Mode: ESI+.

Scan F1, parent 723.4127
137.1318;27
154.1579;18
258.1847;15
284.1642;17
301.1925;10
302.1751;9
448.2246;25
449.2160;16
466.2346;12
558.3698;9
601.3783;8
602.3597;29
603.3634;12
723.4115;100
Likely formula C43H54N4O6 ([M+H]+, ion C43H55N4O6+). Confidence 0.80. Retention 6.1 min.
Peak formulas, by exact mass: m/z 137.1318 C10H17+; m/z 154.1579 C10H20N+; m/z 258.1847 C17H24NO+; m/z 284.1642 C18H22NO2+; m/z 448.2246 C31H30NO2+; m/z 449.2160 C25H29N4O4+; m/z 558.3698 C40H48NO+ loss of C3H7N3O5; m/z 601.3783 C41H49N2O2+ loss of C2H6N2O4; m/z 602.3597 C41H48NO3+ loss of C2H7N3O3; m/z 723.4115 C43H55N4O6+ precursor

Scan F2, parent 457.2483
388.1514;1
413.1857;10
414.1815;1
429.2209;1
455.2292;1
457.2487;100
Tentative composition C29H33N2O3+. Confidence 0.81. Retention 6.2 min.
Peak formulas, by exact mass: m/z 413.1857 C26H25N2O3+ loss of C3H8; m/z 457.2487 C29H33N2O3+ precursor

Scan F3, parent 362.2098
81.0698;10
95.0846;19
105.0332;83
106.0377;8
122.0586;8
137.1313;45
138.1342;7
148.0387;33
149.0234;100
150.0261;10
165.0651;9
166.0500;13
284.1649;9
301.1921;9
By mass alone: 137.1313 C10H17+, 95.0846 C7H11+, 81.0698 C6H9+. No confident formula. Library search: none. Retention 6.1 min.

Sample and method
Source given for the study: Marine Sediment
Instrument: impact
Method: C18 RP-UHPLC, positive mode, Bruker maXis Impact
Material: marine reef sediment
Extract: 50% methanol
Title: SEED Sediment Samples Dec 2018
Repository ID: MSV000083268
